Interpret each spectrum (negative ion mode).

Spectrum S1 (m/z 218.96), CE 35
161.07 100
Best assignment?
Best ion formula, uncertain: C8H5Cl2O3-. A better scan would help confirm this. Retention time: 28.5 min.

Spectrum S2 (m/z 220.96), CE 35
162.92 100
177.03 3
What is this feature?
Best ion formula, uncertain: C8H5Cl2O3-. What was isolated is the M+2 isotope of that ion. Retention time: 28.5 min.

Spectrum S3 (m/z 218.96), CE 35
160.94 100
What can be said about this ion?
Ion formula C8H5Cl2O3-; adduct and structure open. A better scan would help confirm this. Retention time: 28.5 min.

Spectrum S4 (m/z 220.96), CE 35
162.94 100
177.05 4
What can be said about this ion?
Tentatively 2,4-Dichlorophenoxyacetic acid, O=C(O)COc1ccc(Cl)cc1Cl (C8H6Cl2O3, [M-H]-). Likely class: Benzene and substituted derivatives. What was isolated is the M+2 isotope of that ion. Retention time: 28.5 min.

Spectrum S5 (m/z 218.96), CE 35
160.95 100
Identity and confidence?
Ion formula C8H5Cl2O3-; adduct and structure open. A better scan would help confirm this. Retention time: 28.5 min.

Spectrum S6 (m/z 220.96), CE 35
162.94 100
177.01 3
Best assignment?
Best ion formula, uncertain: C8H5Cl2O3-. What was isolated is the M+2 isotope of that ion. Retention time: 28.5 min.

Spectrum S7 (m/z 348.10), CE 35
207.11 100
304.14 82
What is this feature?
Tentatively Ampicillin, CC1(C)SC2C(NC(=O)C(N)c3ccccc3)C(=O)N2C1C(=O)O or a related isomer (C16H19N3O4S, [M-H]-). A better scan would help confirm this. Retention time: 28.5 min.
Possible structures for C16H19N3O4S [M-H]- (probability): 0.56 Ampicillin, CC1(C)SC2C(NC(=O)C(N)c3ccccc3)C(=O)N2C1C(=O)O; 0.06 CC1(C)SC2CN(NC(=O)Cc3ccccc3)C(=O)N2C1C(=O)O; 0.06 Penicillin T, CC1(C)SC2C(NC(=O)Cc3ccc(N)cc3)C(=O)N2C1C(=O)O; 0.04 cephradine, CC1=C(C(=O)O)N2C(=O)C(NC(=O)C(N)C3=CCC=CC3)C2SC1; 0.28 other

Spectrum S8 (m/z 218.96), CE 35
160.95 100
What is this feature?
Best ion formula, uncertain: C8H5Cl2O3-. A better scan would help confirm this. Retention time: 28.5 min.

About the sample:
Listed for the study as a whole: Jatropha curcas, blank sample
Acquired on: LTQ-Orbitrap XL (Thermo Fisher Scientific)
Sample metadata: organism: Jatropha curcas; dev stage: stage 4; tissue: fruit
Dataset: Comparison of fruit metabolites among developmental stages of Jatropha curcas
